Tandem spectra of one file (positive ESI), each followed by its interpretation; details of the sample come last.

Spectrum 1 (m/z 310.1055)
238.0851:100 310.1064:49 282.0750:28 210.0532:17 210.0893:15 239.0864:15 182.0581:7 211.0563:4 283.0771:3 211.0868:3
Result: Precursor loses C2H4 to 282.0750. Best ion formula, uncertain: C18H16NO4+. Elutes at 168 s.

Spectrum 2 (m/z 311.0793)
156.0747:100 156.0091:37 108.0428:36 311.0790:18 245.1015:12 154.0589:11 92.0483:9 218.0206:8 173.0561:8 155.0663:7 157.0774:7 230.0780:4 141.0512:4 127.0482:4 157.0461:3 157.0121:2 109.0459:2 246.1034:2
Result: Likely Sulfadimethoxine, COc1cc(NS(=O)(=O)c2ccc(N)cc2)nc(OC)n1 (C12H14N4O4S, [M+H]+). Some main peaks are unassigned, so the spectrum may be mixed. Elutes at 233 s.

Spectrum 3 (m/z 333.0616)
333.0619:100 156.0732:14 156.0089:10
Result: Composition C12H14N4NaO4S+; not identified further. This ion alone may not settle the call. Elutes at 234 s.

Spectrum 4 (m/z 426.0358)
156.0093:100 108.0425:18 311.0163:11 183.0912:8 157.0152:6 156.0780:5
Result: C15H16N5O4S3+; most likely C15H15N5O4S3 as [M+H]+. No structure assigned. Elutes at 237 s.
Ranked candidates for C15H15N5O4S3 [M+H]+: Cc1nnc(NS(=O)(=O)c2ccc(NS(=O)(=O)c3ccc(N)cc3)cc2)s1 (in silico) 0.23 | something else 0.77

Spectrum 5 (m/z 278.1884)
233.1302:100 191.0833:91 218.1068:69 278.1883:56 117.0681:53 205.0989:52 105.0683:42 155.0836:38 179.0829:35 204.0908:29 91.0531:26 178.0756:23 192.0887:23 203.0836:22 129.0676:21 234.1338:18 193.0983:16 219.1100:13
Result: Precursor loses C2H7N to 233.1302. Best ion formula, uncertain: C20H24N+. This scan alone may not settle the call. Some main peaks are unassigned, so the spectrum may be mixed. Elutes at 275 s.

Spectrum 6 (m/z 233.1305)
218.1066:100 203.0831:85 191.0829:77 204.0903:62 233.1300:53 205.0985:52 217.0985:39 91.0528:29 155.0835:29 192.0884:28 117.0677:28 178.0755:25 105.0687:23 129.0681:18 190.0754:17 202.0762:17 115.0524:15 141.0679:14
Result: Precursor loses C2H4 to 205.0985, C3H6 to 191.0829, C6H6 to 155.0835. Candidate ion formulas, none certain: C16H18Na+ (92% of fragment height). Elutes at 277 s.

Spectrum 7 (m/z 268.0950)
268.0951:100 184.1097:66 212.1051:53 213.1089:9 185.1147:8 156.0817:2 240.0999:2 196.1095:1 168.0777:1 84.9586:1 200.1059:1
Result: Candidate ion formulas, none certain: C9H19NO6P+ (67% of fragment height). Elutes at 309 s.

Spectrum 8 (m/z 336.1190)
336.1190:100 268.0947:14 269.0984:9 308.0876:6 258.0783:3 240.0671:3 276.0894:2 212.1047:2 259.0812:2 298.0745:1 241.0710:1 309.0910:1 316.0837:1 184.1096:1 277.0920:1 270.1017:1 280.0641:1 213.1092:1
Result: Precursor loses C2H4 to 308.0876. Likely Coumarin 314, CCOC(=O)c1cc2cc3c4c(c2oc1=O)CCCN4CCC3 (C18H19NO4, [M+Na]+). Class: Coumarins and derivatives. Elutes at 333 s.
Ranked candidates for C18H19NO4 [M+Na]+: Coumarin 314, CCOC(=O)c1cc2cc3c4c(c2oc1=O)CCCN4CCC3 0.90 | something else 0.10

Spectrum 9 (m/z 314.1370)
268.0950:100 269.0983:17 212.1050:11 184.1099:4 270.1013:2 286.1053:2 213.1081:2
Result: Precursor loses C2H6O to 268.0950. Main product ions: 268.0950 C16H14NO3+, 212.1050 C14H14NO+. Likely Coumarin 314, CCOC(=O)c1cc2cc3c4c(c2oc1=O)CCCN4CCC3 (C18H19NO4, [M+H]+). Class: Coumarins and derivatives. Elutes at 335 s.
Ranked candidates for C18H19NO4 [M+H]+: Coumarin 314, CCOC(=O)c1cc2cc3c4c(c2oc1=O)CCCN4CCC3 0.89 | something else 0.11

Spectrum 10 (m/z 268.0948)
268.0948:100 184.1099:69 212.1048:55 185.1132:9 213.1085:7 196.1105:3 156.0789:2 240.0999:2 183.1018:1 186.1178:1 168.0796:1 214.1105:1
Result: Best ion formula, uncertain: C16H14NO3+. Possibly formed in the source. Some main peaks are unassigned, so the spectrum may be mixed. Elutes at 336 s.

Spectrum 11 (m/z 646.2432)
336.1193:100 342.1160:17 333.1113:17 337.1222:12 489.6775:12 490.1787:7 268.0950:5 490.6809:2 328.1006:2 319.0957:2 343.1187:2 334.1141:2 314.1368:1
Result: Candidate ion formulas, none certain: C39H36NO8+ (84% of fragment height). Elutes at 336 s.

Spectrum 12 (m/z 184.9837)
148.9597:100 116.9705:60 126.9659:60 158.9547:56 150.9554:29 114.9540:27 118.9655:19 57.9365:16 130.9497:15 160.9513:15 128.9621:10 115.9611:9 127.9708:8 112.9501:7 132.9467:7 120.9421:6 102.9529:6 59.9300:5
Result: Likely inorganic or metal-containing ion. Elutes at 651 s.

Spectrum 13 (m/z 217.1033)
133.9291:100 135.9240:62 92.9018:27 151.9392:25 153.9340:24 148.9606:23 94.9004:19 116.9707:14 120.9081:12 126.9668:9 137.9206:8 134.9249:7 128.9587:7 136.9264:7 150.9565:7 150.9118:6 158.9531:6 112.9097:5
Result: Likely inorganic or metal-containing ion. Elutes at 657 s.

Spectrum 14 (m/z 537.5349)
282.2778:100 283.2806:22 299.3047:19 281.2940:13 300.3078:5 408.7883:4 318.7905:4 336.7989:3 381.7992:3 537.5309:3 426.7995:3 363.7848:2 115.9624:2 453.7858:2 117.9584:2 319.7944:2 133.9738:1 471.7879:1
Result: [M+H]+ of C34H68N2O2; a weak lead is N-[2-(hexadecanoylamino)ethyl]hexadecanamide, CCCCCCCCCCCCCCCC(=O)NCCNC(=O)CCCCCCCCCCCCCCC or something close to it. Class: Fatty Acyls. This scan alone may not settle the call. Elutes at 680 s.
Ranked candidates for C34H68N2O2 [M+H]+: N-[2-(hexadecanoylamino)ethyl]hexadecanamide, CCCCCCCCCCCCCCCC(=O)NCCNC(=O)CCCCCCCCCCCCCCC 0.60 | something else 0.40

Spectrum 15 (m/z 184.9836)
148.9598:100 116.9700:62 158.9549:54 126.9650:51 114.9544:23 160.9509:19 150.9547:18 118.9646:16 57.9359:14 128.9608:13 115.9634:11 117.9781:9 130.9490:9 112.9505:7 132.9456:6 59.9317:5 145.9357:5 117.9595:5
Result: Likely inorganic or metal-containing ion. Elutes at 682 s.

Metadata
MS platform: impact
Run type: pooled QC
Method: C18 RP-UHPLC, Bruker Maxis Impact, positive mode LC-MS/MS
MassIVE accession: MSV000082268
